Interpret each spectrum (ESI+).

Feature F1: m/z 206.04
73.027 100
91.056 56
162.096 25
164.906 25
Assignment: Likely siloxane background ion. A better scan would help confirm this. Estimated probability 0.93. Observed at 775 s.

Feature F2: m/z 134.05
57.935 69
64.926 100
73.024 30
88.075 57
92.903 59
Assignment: Likely inorganic or metal-containing ion. A better scan would help confirm this. Estimated probability 0.78. Observed at 775 s.

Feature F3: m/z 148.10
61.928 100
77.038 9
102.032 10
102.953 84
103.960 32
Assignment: Likely inorganic or metal-containing ion. A better scan would help confirm this. Estimated probability 0.78. Observed at 775 s.

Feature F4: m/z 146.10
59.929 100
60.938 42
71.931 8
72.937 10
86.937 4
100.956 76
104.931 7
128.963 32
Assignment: Likely inorganic or metal-containing ion. Estimated probability 0.80. Observed at 776 s.

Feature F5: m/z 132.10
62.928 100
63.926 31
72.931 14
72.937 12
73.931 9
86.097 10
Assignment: No confident formula. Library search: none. Observed at 776 s.

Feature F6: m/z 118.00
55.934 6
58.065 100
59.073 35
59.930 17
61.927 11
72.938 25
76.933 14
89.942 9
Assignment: Likely inorganic or metal-containing ion. A better scan would help confirm this. Estimated probability 0.78. Observed at 776 s.

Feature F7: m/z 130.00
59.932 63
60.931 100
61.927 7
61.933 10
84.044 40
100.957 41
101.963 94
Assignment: Likely inorganic or metal-containing ion. Estimated probability 0.80. Observed at 776 s.

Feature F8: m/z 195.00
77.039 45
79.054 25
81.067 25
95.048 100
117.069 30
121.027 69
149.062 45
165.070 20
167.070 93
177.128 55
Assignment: No confident formula. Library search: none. Observed at 776 s.

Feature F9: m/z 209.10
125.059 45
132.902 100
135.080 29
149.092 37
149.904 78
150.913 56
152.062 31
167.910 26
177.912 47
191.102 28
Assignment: Likely inorganic or metal-containing ion. A better scan would help confirm this. Estimated probability 0.78. Observed at 777 s.

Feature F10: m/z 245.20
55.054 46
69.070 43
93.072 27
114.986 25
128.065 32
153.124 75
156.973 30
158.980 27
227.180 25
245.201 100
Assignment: Likely inorganic or metal-containing ion. A better scan would help confirm this. Estimated probability 0.78. Observed at 777 s.

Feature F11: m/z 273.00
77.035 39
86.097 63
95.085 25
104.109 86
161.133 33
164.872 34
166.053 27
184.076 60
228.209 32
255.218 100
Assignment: Likely inorganic or metal-containing ion. A better scan would help confirm this. Estimated probability 0.78. Observed at 777 s.

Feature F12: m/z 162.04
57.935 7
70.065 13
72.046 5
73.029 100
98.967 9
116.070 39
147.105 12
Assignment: Small ions: 73.029 C3H5O2+. No confident formula. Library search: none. Observed at 777 s.

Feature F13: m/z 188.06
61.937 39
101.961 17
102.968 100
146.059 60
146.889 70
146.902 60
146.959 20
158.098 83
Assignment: Likely inorganic or metal-containing ion. A better scan would help confirm this. Estimated probability 0.78. Observed at 777 s.

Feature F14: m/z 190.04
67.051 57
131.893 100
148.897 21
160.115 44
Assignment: Likely inorganic or metal-containing ion. A better scan would help confirm this. Estimated probability 0.78. Observed at 778 s.

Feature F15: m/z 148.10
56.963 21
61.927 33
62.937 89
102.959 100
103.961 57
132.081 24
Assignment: Likely inorganic or metal-containing ion. A better scan would help confirm this. Estimated probability 0.78. Observed at 778 s.

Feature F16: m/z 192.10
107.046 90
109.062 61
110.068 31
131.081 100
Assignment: Likely inorganic or metal-containing ion. A better scan would help confirm this. Estimated probability 0.78. Observed at 778 s.

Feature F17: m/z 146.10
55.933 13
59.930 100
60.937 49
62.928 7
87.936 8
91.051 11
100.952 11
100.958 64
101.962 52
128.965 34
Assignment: Likely inorganic or metal-containing ion. Estimated probability 0.80. Observed at 778 s.

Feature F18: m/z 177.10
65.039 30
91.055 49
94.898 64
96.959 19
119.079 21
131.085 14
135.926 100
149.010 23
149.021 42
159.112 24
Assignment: Small ions: 131.085 C10H11+. No confident formula. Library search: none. Observed at 778 s.

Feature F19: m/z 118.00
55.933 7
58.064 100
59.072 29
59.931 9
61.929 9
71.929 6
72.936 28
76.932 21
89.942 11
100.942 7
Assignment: Likely inorganic or metal-containing ion. A better scan would help confirm this. Estimated probability 0.78. Observed at 779 s.

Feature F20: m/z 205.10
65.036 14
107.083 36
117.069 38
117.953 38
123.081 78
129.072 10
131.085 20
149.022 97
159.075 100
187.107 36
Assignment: Small ions: 131.085 C10H11+. No confident formula. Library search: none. Observed at 779 s.

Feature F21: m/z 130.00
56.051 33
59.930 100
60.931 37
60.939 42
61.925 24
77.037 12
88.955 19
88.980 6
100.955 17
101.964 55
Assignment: Likely inorganic or metal-containing ion. Estimated probability 0.80. Observed at 779 s.

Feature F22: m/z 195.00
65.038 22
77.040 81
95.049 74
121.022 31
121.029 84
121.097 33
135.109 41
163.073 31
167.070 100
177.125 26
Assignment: No confident formula. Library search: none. Observed at 779 s.

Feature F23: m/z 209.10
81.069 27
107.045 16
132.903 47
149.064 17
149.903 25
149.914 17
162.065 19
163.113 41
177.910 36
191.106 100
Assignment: Likely inorganic or metal-containing ion. A better scan would help confirm this. Estimated probability 0.78. Observed at 779 s.

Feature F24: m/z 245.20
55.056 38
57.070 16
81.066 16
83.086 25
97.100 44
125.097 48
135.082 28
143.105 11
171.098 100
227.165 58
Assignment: Likely inorganic or metal-containing ion. A better scan would help confirm this. Estimated probability 0.78. Observed at 779 s.

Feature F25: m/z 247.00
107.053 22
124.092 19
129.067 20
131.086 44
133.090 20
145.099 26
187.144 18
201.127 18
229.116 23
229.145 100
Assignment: No confident formula. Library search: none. Observed at 779 s.

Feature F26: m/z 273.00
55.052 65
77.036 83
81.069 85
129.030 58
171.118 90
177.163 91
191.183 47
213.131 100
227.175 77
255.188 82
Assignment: Likely inorganic or metal-containing ion. A better scan would help confirm this. Estimated probability 0.78. Observed at 780 s.

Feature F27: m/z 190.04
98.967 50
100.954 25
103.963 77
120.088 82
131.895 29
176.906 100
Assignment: Likely inorganic or metal-containing ion. A better scan would help confirm this. Estimated probability 0.78. Observed at 780 s.

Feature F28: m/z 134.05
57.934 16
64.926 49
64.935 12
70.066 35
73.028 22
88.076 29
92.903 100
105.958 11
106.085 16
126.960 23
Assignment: Likely inorganic or metal-containing ion. A better scan would help confirm this. Estimated probability 0.78. Observed at 780 s.

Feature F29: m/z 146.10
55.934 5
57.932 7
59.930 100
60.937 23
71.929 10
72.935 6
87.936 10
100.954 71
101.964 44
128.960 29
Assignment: Likely inorganic or metal-containing ion. Estimated probability 0.80. Observed at 781 s.

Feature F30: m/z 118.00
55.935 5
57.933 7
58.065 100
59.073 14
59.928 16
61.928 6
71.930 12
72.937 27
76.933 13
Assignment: Likely inorganic or metal-containing ion. A better scan would help confirm this. Estimated probability 0.78. Observed at 781 s.

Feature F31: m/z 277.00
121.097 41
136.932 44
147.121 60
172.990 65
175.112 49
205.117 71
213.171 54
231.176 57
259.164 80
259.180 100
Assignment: No confident formula. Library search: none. Observed at 781 s.

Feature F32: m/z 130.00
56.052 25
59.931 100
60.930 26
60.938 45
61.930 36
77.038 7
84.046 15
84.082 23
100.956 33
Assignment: Likely inorganic or metal-containing ion. Estimated probability 0.80. Observed at 781 s.

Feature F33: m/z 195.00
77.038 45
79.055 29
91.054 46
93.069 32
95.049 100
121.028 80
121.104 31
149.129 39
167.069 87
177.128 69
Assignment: No confident formula. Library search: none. Observed at 782 s.

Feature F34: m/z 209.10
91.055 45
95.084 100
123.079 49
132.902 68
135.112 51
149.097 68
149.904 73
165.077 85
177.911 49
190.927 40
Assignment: Likely inorganic or metal-containing ion. A better scan would help confirm this. Estimated probability 0.78. Observed at 782 s.

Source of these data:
Organism or sample type: Mus musculus
Instrument: ABI Sciex 5600 TripleTOF
Preparation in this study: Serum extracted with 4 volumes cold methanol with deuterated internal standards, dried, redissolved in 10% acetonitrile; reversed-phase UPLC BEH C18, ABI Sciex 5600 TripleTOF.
Sample: material: serum; genotype: wild type; treatment: none (chow diet); chromatography: Reversed phase; ACQUITY UPLC BEH C18 (100 x 2.1mm,1.7um)
Dataset: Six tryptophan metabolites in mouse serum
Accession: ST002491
